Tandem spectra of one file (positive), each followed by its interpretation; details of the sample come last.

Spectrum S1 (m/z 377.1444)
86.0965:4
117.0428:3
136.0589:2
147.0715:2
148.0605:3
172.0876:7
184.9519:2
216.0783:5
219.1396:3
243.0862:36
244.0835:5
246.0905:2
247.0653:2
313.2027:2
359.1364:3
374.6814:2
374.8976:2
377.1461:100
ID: Tentatively Riboflavin, Cc1cc2nc3c(=O)[nH]c(=O)nc-3n(CC(O)C(O)C(O)CO)c2cc1C (C17H20N4O6, [M+H]+). Likely class: Pteridines and derivatives. RT 2.0 min.
Structure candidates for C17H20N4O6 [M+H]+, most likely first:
Riboflavin, Cc1cc2nc3c(=O)[nH]c(=O)nc-3n(CC(O)C(O)C(O)CO)c2cc1C, p=0.56
Cc1ccc2c(nc3c(=O)[nH]c(=O)nc-3n2CC(O)C(O)C(O)CO)c1C, p=0.08
something else, p=0.36
Peak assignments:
86.0965 = C5H12N+
136.0589 = C4H10NO4+
148.0605 = C5H10NO4+
172.0876 = C12H12O+•
216.0783 = C13H12O3+•
244.0835 = C13H12N2O3+•
247.0653 = C7H11N4O6+
377.1461 = C17H21N4O6+ (precursor)

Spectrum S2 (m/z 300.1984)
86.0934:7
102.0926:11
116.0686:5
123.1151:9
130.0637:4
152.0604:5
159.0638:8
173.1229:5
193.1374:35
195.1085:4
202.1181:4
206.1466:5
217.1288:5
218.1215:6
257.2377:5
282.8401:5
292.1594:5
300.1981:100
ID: No confident formula. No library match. RT 2.0 min.

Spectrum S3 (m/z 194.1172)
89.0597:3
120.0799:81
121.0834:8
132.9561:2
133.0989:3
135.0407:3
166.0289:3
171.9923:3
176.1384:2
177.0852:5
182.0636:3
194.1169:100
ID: Likely formula C11H15NO2 ([M+H]+, ion C11H16NO2+). A better scan would help confirm this. RT 2.0 min.
Peak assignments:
120.0799 = C8H10N+ (loss of C3H6O2)
194.1169 = C11H16NO2+ (precursor)

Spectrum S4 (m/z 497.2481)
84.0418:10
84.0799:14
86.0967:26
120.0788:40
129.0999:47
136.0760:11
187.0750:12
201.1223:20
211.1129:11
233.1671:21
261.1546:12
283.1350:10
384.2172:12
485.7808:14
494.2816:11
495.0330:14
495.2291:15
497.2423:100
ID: Small ions: 136.0760 C8H10NO+, 86.0967 C5H12N+, 84.0799 C5H10N+. Often a marker: 136.0760 (tyrosine immonium), 86.0967 (leucine or isoleucine immonium), 84.0799 (lysine or pipecolate immonium); isomers are possible. No confident formula. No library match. RT 2.0 min.

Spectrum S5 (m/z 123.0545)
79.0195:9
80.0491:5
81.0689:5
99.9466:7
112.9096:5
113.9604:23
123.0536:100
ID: Reads as inorganic or metal-containing ion. RT 2.0 min.

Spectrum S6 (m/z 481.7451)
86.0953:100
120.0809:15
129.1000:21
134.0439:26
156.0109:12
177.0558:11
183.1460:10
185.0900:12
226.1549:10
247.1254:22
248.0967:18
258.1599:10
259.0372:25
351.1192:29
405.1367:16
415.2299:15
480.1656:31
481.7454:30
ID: Small ions: 120.0809 C8H10N+, 86.0953 C5H12N+. Often a marker: 86.0953 (leucine or isoleucine immonium); isomers are possible. No confident formula. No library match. RT 2.1 min.

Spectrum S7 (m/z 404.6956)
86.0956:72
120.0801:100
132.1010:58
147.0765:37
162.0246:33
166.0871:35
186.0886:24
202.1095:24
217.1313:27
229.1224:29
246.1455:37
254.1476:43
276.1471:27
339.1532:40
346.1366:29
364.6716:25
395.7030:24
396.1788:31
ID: Small ions: 120.0801 C8H10N+, 86.0956 C5H12N+. Often a marker: 120.0801 (phenylalanine immonium), 86.0956 (leucine or isoleucine immonium); isomers are possible. No confident formula. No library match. RT 2.1 min.

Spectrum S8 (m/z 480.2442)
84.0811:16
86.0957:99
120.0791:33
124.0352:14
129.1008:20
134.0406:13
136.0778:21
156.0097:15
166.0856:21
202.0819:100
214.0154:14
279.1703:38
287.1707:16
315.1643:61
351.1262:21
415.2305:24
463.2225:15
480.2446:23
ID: Tentative composition C22H34N5O7+. RT 2.1 min.
Structure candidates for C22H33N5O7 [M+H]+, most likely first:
CCC(C)C(NC(=O)C(CC(N)=O)NC(=O)C(N)CO)C(=O)NC(Cc1ccccc1)C(=O)O (in silico), p=0.05
CC(C)CC(NC(=O)C(Cc1ccccc1)NC(=O)CNC(=O)CNC(=O)C(N)CO)C(=O)O, p=0.04
CC(C)CC(NC(=O)CNC(=O)C(CO)NC(=O)CN)C(=O)NC(Cc1ccccc1)C(=O)O (in silico), p=0.03
something else, p=0.88
Peak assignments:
84.0811 = C5H10N+
86.0957 = C5H12N+
129.1008 = C6H13N2O+
166.0856 = C9H12NO2+
202.0819 = C7H12N3O4+
279.1703 = C15H23N2O3+
287.1707 = C12H23N4O4+
315.1643 = C13H23N4O5+
351.1262 = C15H19N4O6+
480.2446 = C22H34N5O7+ (precursor)

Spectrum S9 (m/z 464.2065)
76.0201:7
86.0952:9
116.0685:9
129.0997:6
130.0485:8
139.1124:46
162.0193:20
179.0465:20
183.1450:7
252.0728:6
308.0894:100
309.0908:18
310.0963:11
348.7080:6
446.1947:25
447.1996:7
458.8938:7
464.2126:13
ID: Precursor loses H2O to 446.1947. Small ions: 130.0485 C5H8NO3+, 86.0952 C5H12N+. No confident formula. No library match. RT 2.1 min.

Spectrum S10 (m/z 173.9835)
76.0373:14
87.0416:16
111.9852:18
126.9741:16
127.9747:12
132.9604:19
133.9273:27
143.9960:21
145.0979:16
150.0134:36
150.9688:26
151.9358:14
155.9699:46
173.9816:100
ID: Reads as inorganic or metal-containing ion. RT 2.1 min.

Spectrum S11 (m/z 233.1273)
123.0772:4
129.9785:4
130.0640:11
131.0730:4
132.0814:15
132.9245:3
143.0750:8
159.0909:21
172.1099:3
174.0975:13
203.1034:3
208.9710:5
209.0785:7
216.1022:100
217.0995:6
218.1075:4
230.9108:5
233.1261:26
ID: Likely formula C13H16N2O2 ([M+H]+, ion C13H17N2O2+). A better scan would help confirm this. RT 2.1 min.
Structure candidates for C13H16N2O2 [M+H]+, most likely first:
Tryptophan ethyl ester, CCOC(=O)C(N)Cc1c[nH]c2ccccc12, p=0.22
something else, p=0.78
Peak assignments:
130.0640 = C9H8N+
159.0909 = C10H11N2+ (loss of C3H6O2)
216.1022 = C13H14NO2+ (loss of NH3)
233.1261 = C13H17N2O2+ (precursor)

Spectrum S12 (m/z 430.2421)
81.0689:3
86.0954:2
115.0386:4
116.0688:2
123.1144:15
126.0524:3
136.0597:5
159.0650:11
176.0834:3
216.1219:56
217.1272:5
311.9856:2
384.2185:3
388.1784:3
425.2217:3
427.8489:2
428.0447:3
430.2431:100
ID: Tentative composition C21H36NO8+. RT 2.2 min.
Peak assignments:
81.0689 = C6H9+
86.0954 = C5H12N+
115.0386 = C5H7O3+
136.0597 = C4H10NO4+
159.0650 = C7H11O4+
216.1219 = C10H18NO4+
430.2431 = C21H36NO8+ (precursor)

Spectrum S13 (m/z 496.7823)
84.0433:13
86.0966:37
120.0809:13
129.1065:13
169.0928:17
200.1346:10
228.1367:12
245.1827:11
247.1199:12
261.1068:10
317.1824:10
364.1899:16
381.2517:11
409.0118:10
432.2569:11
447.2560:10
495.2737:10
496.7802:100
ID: Small ions: 120.0809 C8H10N+, 86.0966 C5H12N+, 84.0433 C4H6NO+. Often a marker: 120.0809 (phenylalanine immonium), 86.0966 (leucine or isoleucine immonium), 84.0433 (glutamate or glutamine fragment); isomers are possible. No confident formula. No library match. RT 2.2 min.

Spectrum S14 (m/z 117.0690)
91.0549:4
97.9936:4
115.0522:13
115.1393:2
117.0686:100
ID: Composition C9H9+; not identified further. A better scan would help confirm this. RT 2.2 min.

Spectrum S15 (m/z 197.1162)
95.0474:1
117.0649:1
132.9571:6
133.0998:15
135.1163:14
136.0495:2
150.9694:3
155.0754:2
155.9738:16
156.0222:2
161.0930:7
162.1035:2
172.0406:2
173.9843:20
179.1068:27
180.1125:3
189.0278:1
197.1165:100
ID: Likely Loliolide, CC1(C)CC(O)CC2(C)OC(=O)C=C12 (C11H16O3, [M+H]+). RT 2.2 min.
Structure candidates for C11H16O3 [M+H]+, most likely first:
Loliolide, CC1(C)CC(O)CC2(C)OC(=O)C=C12, p=0.84
something else, p=0.16
Peak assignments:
133.0998 = C10H13+ (loss of CH2O2 + H2O)
135.1163 = C10H15+ (loss of CH2O3)
179.1068 = C11H15O2+ (loss of H2O)
197.1165 = C11H17O3+ (precursor)

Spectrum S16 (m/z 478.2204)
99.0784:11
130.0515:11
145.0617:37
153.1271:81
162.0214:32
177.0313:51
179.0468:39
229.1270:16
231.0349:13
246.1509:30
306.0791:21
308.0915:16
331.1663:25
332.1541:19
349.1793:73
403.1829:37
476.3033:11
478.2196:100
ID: Precursor loses C5H7NO3 to 349.1793. Small ions: 153.1271 C10H17O+. No confident formula. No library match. RT 2.2 min.

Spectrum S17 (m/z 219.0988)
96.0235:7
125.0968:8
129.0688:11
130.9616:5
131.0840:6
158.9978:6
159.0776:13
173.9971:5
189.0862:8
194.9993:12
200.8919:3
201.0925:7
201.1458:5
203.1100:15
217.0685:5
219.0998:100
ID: Precursor loses C2H4O2 to 159.0776. Small ions: 129.0688 C10H9+. No confident formula. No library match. RT 2.3 min.

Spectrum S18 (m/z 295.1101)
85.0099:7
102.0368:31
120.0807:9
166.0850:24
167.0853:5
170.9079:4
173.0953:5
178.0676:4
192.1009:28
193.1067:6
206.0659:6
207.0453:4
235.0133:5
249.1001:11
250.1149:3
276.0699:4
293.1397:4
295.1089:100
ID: Tentative composition C14H19N2O3S+. RT 2.3 min.
Peak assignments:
85.0099 = C4H5S+
102.0368 = C4H8NS+
120.0807 = C8H10N+
166.0850 = C9H12NO2+
173.0953 = C12H13O+
178.0676 = C10H12NS+
192.1009 = C11H14NO2+
207.0453 = C11H11O2S+ (loss of C3H8N2O)
295.1089 = C14H19N2O3S+ (precursor)

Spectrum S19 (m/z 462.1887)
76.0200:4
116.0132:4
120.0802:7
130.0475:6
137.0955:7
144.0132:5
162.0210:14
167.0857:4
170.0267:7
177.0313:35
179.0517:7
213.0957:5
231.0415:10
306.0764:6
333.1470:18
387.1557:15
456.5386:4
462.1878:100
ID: Likely formula C19H31N3O8S ([M+H]+, ion C19H32N3O8S+). Likely class: Carboxylic acids and derivatives. RT 2.3 min.
Peak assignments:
120.0802 = C8H10N+
137.0955 = C9H13O+
144.0132 = CH6NO7+
162.0210 = C5H8NO3S+
167.0857 = C13H11+
170.0267 = C7H8NO2S+
179.0517 = C10H11OS+
213.0957 = C7H17O7+
231.0415 = C8H11N2O4S+
306.0764 = C12H18O7S+•
333.1470 = C14H25N2O5S+
387.1557 = C17H27N2O6S+ (loss of C2H5NO2)
462.1878 = C19H32N3O8S+ (precursor)

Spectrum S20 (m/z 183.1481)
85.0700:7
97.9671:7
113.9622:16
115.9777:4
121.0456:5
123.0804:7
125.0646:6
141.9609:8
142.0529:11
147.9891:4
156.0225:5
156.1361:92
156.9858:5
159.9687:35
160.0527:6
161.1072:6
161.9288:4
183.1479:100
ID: Composition C10H19N2O+; not identified further. A better scan would help confirm this. Much of the strong signal is not assigned to this ion. RT 2.5 min.

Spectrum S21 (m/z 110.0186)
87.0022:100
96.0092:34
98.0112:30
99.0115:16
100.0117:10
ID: Reads as magnesium adduct ion (MgC2H7O2Na+). A better scan would help confirm this. RT 2.6 min.

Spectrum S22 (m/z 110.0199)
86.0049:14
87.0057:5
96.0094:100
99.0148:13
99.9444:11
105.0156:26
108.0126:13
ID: Reads as magnesium adduct ion (MgC2H4N3O+). A better scan would help confirm this. RT 2.6 min.

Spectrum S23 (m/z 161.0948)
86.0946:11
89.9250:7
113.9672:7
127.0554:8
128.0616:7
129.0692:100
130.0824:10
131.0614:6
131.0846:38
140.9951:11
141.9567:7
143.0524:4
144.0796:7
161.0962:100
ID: Precursor loses CH2O to 131.0846, CH4O to 129.0692. Small ions: 131.0846 C10H11+, 129.0692 C10H9+. No confident formula. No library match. RT 2.6 min.

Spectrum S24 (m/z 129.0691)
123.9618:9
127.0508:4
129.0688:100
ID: Tentative composition C10H9+. A better scan would help confirm this. RT 2.6 min.

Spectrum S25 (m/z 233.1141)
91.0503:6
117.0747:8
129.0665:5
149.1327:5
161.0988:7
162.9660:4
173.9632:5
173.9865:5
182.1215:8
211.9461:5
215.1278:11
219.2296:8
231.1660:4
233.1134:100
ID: Composition C12H18NaO3+; not identified further. Another ion of the same compound would help confirm this. RT 2.6 min.

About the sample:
Source: Mus musculus
Instrument: maXis
Health: autism spectrum disorder model
Title: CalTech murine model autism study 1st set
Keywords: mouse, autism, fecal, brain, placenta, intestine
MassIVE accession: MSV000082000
